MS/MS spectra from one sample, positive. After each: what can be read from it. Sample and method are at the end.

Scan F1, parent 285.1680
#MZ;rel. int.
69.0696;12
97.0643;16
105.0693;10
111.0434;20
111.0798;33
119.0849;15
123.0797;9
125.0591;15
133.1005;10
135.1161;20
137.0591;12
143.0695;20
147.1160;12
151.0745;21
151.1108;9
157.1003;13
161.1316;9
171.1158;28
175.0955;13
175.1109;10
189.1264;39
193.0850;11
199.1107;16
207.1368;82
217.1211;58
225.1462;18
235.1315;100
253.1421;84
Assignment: Mass differences fit CH4O to 253.1421, C2H4O2 to 225.1462. A weak lead: FA 14:3;O3 methyl ester, C15H24O5, [M+H]+. Estimated probability 0.53. Elutes at 7.2 min.

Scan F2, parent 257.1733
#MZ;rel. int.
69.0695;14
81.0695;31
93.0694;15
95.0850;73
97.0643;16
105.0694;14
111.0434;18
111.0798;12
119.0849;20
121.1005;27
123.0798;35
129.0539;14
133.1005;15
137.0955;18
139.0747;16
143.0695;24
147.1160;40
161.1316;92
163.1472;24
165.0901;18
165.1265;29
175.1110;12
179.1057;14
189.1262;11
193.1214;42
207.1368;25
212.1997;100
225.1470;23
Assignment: Mass differences fit CH4O to 225.1470. C14H25O4+; most likely C14H24O4 as [M+H]+. No structure assigned. Estimated probability 0.94. Elutes at 7.1 min.

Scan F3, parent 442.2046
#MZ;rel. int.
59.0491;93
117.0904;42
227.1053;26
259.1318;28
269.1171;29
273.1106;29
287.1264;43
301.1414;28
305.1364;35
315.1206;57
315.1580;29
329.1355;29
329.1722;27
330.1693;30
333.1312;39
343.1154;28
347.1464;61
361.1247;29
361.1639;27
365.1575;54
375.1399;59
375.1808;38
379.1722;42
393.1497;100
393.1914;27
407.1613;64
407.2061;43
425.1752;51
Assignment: C21H32NO9+; most likely C21H28O9 as [M+NH4]+. No structure assigned. Estimated probability 0.92. Elutes at 7.0 min.

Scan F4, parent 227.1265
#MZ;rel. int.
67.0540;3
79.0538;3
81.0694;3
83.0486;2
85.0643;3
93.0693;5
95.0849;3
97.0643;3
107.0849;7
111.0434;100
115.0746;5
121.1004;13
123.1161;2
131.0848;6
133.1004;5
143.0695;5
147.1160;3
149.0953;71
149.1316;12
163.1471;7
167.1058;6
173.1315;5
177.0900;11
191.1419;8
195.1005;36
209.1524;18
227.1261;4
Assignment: Mass differences fit CH4O to 195.1005. C12H19O4+; most likely C12H18O4 as [M+H]+. No structure assigned. Estimated probability 0.89. Elutes at 7.0 min.

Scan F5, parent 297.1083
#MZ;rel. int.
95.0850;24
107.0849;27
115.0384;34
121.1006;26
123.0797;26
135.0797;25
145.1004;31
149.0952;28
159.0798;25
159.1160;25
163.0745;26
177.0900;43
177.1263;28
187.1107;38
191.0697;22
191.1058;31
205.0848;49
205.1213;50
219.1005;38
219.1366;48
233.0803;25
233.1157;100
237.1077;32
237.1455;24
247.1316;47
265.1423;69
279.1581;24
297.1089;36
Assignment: C13H22KO5+; most likely C13H22O5 as [M+K]+. No structure assigned. Another ion of the same compound would help confirm this. Estimated probability 0.88. Elutes at 7.2 min.

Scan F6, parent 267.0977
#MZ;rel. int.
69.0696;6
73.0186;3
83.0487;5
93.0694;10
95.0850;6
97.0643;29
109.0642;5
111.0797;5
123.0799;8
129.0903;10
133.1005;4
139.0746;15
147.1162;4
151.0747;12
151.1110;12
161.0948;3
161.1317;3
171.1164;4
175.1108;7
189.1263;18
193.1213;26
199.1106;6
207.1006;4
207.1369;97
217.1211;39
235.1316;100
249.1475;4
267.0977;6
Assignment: The ion is C12H20KO4+. Another ion of the same compound would help confirm this. Much of the strong signal is not assigned to this ion. Elutes at 7.3 min.

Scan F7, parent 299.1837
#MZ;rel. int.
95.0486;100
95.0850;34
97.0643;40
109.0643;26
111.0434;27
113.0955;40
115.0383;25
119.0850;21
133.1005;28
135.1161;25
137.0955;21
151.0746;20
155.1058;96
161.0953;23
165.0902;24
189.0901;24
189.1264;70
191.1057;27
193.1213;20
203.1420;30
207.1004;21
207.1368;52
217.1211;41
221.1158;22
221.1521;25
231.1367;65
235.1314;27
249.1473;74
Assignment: C16H27O5+; most likely C16H26O5 as [M+H]+. No structure assigned. Estimated probability 0.78. Elutes at 7.2 min.

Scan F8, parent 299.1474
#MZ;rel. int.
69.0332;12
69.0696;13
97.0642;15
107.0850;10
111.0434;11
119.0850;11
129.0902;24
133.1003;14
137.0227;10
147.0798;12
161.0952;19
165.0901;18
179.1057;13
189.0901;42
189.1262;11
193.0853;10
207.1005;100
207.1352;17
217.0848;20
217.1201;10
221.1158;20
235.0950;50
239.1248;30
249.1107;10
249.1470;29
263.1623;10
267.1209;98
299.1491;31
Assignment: Mass differences fit CH4O to 267.1209, C6H12O6 to 119.0850. C15H23O6+; most likely C15H22O6 as [M+H]+. No structure assigned. Estimated probability 0.89. Elutes at 7.0 min.

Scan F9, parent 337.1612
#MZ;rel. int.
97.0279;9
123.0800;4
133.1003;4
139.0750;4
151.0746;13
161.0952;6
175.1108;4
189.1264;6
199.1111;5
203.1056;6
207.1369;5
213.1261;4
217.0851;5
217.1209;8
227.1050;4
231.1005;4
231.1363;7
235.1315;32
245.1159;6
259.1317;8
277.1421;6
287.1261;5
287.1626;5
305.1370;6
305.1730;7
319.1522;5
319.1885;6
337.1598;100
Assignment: C16H26NaO6+; most likely C16H26O6 as [M+Na]+. No structure assigned. Another ion of the same compound would help confirm this. Estimated probability 0.71. Elutes at 7.2 min.

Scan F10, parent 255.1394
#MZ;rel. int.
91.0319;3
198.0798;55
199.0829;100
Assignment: Best ion formula, uncertain: C14H21O4+. What was isolated is the M+2 isotope of that ion. Elutes at 7.2 min.

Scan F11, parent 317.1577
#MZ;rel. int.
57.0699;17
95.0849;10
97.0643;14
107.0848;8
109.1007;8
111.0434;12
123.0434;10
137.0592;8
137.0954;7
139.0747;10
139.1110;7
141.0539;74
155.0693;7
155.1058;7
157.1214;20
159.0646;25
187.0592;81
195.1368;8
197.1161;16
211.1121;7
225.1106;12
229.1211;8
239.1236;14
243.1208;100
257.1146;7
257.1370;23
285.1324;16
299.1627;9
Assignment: Mass differences fit CH4O to 285.1324, C2H4O2 to 257.1370. C15H25O7+; most likely C15H24O7 as [M+H]+. No structure assigned. Estimated probability 0.86. Elutes at 7.2 min.

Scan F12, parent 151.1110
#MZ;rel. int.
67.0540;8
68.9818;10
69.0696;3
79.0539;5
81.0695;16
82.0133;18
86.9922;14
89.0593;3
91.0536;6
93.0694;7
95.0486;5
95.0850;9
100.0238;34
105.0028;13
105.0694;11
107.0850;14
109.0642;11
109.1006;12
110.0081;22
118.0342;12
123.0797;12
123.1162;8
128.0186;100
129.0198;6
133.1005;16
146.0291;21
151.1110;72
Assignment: Mass differences fit H2O to 133.1005, C2H4 to 123.0797, C2H2O to 109.1006, C2H6O to 105.0694. The ion is C10H15O+. Much of the strong signal is not assigned to this ion. Elutes at 7.2 min.

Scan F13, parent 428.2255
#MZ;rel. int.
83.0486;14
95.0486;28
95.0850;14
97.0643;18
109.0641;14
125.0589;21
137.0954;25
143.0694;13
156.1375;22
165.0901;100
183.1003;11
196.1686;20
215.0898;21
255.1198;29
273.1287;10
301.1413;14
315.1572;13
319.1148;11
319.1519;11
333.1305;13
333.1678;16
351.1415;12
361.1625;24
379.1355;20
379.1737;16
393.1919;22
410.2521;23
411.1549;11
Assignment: Best ion formula, uncertain: C21H34NO8+. Estimated probability 0.84. Elutes at 7.1 min.

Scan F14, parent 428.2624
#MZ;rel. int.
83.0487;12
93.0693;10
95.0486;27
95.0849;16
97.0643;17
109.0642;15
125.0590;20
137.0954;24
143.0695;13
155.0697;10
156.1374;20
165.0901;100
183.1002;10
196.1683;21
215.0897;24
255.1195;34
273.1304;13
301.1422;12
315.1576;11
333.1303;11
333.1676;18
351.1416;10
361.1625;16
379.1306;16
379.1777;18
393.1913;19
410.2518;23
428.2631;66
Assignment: Mass differences fit H2O to 410.2518. Best ion formula, uncertain: C22H38NO7+. Estimated probability 0.76. Elutes at 7.1 min.

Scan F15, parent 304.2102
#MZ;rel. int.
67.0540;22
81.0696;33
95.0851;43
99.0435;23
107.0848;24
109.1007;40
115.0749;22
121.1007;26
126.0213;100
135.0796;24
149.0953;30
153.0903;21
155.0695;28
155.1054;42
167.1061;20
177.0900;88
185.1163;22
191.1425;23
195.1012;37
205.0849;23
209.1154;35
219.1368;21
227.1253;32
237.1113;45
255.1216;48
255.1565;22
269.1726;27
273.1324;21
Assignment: Mass differences fit H2O + NH3 to 269.1726. Best ion formula, uncertain: C15H30NO5+. Another ion of the same compound would help confirm this. Estimated probability 0.90. Elutes at 7.2 min.

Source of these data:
Listed for the study as a whole: environmental samples, Synechococcus
Instrument: Q Exactive Plus
Preparation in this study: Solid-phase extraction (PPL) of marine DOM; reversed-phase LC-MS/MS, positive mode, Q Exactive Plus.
Study design: Interlaboratory comparison of LC-MS analysis of marine dissolved organic matter and algal extracts. Samples include an algal extract (A), a marine sample (M), and mixtures of the algal extract spiked into M at different amounts, run in triplicate.
Sample: material: marine dissolved organic matter mixed with algal extract; method: positive mode MS2, Q Exactive Plus
Project: DOM Inter-Laboratory-LCMS-2021-Lab030
